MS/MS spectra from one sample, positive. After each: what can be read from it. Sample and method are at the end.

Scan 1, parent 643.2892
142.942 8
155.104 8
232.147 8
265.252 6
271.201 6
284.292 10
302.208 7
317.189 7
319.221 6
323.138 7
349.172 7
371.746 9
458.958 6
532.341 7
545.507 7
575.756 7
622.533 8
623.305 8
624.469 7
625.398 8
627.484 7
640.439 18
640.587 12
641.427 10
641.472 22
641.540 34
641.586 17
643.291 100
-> The ion is C33H50NaO7P2+. This ion alone may not settle the call. Elutes at 11.8 min.

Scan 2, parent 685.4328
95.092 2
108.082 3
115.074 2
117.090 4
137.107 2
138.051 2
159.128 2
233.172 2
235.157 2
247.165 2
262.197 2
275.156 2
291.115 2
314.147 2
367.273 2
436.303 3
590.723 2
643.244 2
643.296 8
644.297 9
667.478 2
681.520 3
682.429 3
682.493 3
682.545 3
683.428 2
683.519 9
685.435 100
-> Ion formula probably C42H63NaO4P+. This ion alone may not settle the call. Elutes at 11.8 min.

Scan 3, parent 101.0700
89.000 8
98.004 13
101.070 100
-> Ion formula probably C4H9N2O+. A better scan would help confirm this. Elutes at 11.9 min.

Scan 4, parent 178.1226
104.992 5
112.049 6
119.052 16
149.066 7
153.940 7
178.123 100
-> The ion is C11H16NO+. A better scan would help confirm this. Elutes at 12.0 min.

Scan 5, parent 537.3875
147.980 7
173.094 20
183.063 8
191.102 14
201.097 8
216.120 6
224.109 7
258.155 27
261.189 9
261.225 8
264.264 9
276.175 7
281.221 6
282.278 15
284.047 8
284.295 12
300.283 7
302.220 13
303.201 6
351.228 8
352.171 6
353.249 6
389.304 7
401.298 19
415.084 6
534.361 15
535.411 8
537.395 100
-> Ion formula probably C33H54NaO4+. This ion alone may not settle the call. Elutes at 12.0 min.

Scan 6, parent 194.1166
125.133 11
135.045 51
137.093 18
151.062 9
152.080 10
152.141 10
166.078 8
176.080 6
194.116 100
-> The ion is C11H16NO2+. A better scan would help confirm this. Elutes at 12.0 min.

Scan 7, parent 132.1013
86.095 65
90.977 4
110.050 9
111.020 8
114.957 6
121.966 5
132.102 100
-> [M+H]+ of C6H13NO2; a weak lead is Leucine, CC(C)CC(N)C(=O)O or something close to it. A better scan would help confirm this. Elutes at 12.1 min.
Possible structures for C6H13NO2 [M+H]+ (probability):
- Leucine, CC(C)CC(N)C(=O)O: 59%
- Isoleucine, CCC(C)C(N)C(=O)O: 5%
- none of these: 36%
Peaks:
- 86.095 C5H12N+ loss of CH2O2
- 132.102 C6H14NO2+ (precursor)

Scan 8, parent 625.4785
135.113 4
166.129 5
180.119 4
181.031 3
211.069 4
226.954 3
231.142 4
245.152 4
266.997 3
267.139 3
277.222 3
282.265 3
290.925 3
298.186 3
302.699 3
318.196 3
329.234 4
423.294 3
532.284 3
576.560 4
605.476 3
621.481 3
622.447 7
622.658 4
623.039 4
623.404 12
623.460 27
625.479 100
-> Ion formula probably C40H65O5+. A better scan would help confirm this. Elutes at 12.1 min.

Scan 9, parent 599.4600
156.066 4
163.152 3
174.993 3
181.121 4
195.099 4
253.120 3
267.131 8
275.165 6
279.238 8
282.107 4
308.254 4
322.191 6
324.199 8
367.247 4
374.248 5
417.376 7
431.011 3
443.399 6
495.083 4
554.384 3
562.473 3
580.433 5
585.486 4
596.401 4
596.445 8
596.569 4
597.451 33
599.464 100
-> Ion formula probably C36H64NaO5+. This ion alone may not settle the call. Elutes at 12.1 min.

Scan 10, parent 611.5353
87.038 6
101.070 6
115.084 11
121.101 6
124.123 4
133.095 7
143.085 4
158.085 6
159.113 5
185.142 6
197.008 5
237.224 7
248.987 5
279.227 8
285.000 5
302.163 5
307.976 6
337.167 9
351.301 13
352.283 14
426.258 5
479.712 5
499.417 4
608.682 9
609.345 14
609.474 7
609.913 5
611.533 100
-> Ion formula probably C36H71N2O5+. A better scan would help confirm this. Elutes at 12.2 min.

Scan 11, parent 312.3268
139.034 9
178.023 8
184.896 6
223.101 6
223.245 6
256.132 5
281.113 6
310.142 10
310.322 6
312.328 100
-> Ion formula probably C20H42NO+. A better scan would help confirm this. Elutes at 12.3 min.

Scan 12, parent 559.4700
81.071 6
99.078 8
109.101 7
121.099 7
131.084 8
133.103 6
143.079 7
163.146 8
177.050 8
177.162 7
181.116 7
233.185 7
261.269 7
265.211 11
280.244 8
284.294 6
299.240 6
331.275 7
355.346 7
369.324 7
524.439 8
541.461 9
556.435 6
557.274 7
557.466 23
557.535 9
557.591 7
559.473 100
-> Ion formula probably C36H63O4+. A better scan would help confirm this. Elutes at 12.3 min.

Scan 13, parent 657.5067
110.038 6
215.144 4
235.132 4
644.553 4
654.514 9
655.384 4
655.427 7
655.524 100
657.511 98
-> Ion formula probably C39H70NaO6+. A better scan would help confirm this. Elutes at 12.4 min.

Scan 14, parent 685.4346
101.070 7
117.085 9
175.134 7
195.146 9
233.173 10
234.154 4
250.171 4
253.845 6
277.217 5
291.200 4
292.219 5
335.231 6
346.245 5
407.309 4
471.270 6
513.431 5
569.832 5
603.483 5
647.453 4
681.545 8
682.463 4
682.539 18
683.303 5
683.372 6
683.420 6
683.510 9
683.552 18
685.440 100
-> The ion is C42H63NaO4P+. This ion alone may not settle the call. Elutes at 12.4 min.

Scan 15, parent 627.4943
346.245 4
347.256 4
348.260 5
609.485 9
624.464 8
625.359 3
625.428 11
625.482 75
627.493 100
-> Ion formula probably C38H68NaO5+. This ion alone may not settle the call. Elutes at 12.5 min.

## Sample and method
Species: Mus musculus
MS platform: maXis
Preparation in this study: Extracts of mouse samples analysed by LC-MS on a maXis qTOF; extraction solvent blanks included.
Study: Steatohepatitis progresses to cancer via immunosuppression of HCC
